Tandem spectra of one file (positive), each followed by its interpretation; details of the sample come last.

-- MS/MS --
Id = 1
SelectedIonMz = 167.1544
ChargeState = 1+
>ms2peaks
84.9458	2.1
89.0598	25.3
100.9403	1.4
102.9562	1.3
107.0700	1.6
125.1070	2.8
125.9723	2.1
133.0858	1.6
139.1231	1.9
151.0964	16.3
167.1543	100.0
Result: Best ion formula, uncertain: C10H19N2+. This scan alone may not settle the call. Eluted at 5.3 min.

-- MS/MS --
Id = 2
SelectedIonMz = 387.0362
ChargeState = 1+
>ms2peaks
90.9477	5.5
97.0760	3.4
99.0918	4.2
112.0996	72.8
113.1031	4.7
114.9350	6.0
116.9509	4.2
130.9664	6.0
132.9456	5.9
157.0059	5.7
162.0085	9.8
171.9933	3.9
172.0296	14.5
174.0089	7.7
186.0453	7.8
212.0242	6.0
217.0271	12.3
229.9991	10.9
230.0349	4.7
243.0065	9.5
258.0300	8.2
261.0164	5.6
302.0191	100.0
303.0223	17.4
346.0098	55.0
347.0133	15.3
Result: Probably not a sample metabolite as such: iron adduct ion, FeC14H19O9+. Confidence 0.73. Eluted at 5.8 min.

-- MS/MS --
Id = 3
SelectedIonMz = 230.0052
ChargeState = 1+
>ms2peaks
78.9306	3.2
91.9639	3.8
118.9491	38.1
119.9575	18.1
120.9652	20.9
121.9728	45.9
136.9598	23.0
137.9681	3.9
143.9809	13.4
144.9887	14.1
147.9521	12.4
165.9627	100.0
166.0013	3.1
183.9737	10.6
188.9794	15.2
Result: Likely inorganic or metal-containing ion. Confidence 0.80. Eluted at 5.2 min.

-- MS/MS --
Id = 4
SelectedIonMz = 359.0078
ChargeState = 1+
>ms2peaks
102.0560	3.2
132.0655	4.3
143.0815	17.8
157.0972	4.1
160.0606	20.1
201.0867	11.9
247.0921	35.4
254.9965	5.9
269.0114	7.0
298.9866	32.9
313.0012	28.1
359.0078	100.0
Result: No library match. No formula scored well. Losses from the precursor: CH2O2 to 313.0012, C2H4O2 to 298.9866. Small ions: 157.0972 C7H13N2O2+, 143.0815 C6H11N2O2+, 132.0655 C5H10NO3+. Eluted at 6.0 min.

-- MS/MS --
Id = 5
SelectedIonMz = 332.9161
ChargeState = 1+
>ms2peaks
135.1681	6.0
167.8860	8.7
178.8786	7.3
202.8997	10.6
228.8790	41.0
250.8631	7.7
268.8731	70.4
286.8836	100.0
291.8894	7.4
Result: Likely inorganic or metal-containing ion. Confidence 0.80. Eluted at 5.2 min.

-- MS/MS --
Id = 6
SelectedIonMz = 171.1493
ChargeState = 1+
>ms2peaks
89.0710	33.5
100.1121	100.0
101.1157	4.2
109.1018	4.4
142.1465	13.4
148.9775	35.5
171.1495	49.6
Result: Likely formula C9H18N2O ([M+H]+, ion C9H19N2O+). Confidence 0.87. Eluted at 5.3 min.
Structure candidates for C9H18N2O [M+H]+, most likely first: 2-amino-N-cyclohexylpropanamide, CC(N)C(=O)NC1CCCCC1 (0.12); 1-Cyclohexyl-3-ethylurea, CCNC(=O)NC1CCCCC1 (0.11); other (0.77)

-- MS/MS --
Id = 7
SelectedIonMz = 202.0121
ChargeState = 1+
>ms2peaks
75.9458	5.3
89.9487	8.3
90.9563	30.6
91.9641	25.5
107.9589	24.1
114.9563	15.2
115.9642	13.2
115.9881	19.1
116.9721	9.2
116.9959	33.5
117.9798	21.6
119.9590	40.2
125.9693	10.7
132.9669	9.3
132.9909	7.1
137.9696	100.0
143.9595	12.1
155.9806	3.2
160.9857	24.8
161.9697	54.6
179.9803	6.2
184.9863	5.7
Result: Likely inorganic or metal-containing ion. Confidence 0.65. Eluted at 5.2 min.

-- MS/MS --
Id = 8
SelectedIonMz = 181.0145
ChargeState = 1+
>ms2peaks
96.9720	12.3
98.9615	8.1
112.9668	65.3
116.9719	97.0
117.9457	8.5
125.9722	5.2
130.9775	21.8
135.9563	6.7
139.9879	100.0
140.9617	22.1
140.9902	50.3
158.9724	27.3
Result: Likely inorganic or metal-containing ion. This scan alone may not settle the call. Confidence 0.78. Eluted at 5.2 min.

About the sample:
Instrument: Q Exactive
Study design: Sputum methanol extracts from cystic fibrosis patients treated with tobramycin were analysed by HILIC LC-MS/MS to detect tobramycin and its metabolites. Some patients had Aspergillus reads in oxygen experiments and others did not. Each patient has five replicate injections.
Run type: blank
Method: HILIC positive DDA Q Exactive
Study: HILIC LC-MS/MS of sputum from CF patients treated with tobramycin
